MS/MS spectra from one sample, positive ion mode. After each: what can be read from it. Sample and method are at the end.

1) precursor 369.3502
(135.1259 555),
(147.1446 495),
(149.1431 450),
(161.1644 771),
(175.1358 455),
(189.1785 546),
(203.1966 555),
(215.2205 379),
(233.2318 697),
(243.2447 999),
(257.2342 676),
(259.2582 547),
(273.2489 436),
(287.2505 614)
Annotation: Composition C27H45+; not identified further. A better scan would help confirm this. Much of the strong signal is not assigned to this ion. RT 25.5 min.

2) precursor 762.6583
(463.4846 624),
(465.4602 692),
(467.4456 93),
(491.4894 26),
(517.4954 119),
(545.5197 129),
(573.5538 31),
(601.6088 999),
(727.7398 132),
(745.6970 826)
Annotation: Tentative composition C47H88NO6+. A better scan would help confirm this. RT 25.5 min.

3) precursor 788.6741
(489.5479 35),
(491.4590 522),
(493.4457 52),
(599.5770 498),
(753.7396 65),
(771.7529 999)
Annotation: Tentative composition C49H90NO6+. A better scan would help confirm this. RT 25.5 min.

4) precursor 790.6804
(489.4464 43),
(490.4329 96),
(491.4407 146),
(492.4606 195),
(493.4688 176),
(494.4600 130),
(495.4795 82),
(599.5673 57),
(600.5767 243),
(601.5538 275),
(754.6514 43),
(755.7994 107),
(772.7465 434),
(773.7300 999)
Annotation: Tentative composition C49H90NO6+. What was isolated is the M+2 isotope of that ion. RT 25.6 min.

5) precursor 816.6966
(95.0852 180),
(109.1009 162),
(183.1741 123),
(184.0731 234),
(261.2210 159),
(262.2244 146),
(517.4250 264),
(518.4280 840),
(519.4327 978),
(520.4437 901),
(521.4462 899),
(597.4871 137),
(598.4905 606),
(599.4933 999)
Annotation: Tentative composition C51H92NO6+. What was isolated is the M+2 isotope of that ion. RT 25.7 min.

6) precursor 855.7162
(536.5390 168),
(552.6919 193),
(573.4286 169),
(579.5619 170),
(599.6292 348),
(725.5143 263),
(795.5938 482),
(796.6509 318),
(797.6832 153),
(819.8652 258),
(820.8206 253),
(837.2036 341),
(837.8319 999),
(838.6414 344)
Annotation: Tentative composition C53H95N2O6+. Another ion of the same compound would help confirm this. RT 25.8 min.

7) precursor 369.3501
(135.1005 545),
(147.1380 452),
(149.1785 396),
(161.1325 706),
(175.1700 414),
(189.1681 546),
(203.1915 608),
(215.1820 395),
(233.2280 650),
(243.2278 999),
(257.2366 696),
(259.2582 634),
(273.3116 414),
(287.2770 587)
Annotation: Tentative composition C27H45+. A better scan would help confirm this. Much of the strong signal is not assigned to this ion. RT 25.8 min.

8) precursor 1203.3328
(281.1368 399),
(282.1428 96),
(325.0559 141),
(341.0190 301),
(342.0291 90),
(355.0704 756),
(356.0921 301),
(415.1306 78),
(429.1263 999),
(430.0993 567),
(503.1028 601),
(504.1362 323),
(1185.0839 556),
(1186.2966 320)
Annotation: Likely siloxane background ion. A better scan would help confirm this. RT 25.9 min.

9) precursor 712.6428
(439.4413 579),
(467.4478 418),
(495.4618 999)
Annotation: Composition C43H86NO6+; not identified further. Likely class: Glycerolipids. A better scan would help confirm this. RT 26.0 min.

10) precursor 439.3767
(95.0851 503) C7H11+,
(97.1008 76) C7H13+,
(109.1009 496) C8H13+,
(123.1166 140) C9H15+,
(155.1428 17),
(165.1635 99) C12H21+,
(183.1741 532) C12H23O+,
(383.1411 12),
(439.3774 999) C27H51O4+ (precursor)
Annotation: Tentative composition C27H51O4+. Likely class: Glycerolipids. RT 26.0 min.

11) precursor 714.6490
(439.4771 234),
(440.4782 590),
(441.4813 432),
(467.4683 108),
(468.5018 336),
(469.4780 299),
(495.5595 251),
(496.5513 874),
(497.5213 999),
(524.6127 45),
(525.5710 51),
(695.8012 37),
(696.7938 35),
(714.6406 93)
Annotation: Tentative composition C43H86NO6+. What was isolated is the M+2 isotope of that ion. RT 26.0 min.

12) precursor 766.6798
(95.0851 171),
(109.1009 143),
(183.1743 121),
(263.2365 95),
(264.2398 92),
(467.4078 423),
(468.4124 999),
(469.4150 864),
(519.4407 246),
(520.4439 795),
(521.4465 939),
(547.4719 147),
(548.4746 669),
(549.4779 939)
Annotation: Tentative composition C47H90NO6+. What was isolated is the M+2 isotope of that ion. RT 26.1 min.

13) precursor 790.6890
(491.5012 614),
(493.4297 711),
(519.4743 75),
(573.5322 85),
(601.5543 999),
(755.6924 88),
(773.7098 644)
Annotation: C49H92NO6+; most likely C49H88O6 as [M+NH4]+. No structure assigned. RT 26.1 min.

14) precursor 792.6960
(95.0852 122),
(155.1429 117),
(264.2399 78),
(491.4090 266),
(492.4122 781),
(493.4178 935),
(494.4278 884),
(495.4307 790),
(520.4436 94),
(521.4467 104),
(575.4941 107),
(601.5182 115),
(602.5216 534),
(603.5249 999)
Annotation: Tentative composition C49H92NO6+. What was isolated is the M+2 isotope of that ion. RT 26.1 min.

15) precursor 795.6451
(95.0851 17) C7H11+,
(491.4092 98) C31H55O4+,
(492.4125 20),
(493.4249 115) C31H57O4+,
(494.4279 21),
(513.3910 115),
(514.3943 18),
(515.4066 105),
(516.4097 20),
(601.5181 97) C39H69O4+,
(602.5215 23),
(623.5005 108) C39H68NaO4+,
(624.5037 22),
(795.6466 999) C49H88NaO6+ (precursor)
Annotation: Tentative composition C49H88NaO6+. RT 26.1 min.

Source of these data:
Source: Homo sapiens
Mass spectrometer: LTQ Velos ETD
Material: blood plasma
Method: LC-MS/MS lipidomics positive mode
Clinical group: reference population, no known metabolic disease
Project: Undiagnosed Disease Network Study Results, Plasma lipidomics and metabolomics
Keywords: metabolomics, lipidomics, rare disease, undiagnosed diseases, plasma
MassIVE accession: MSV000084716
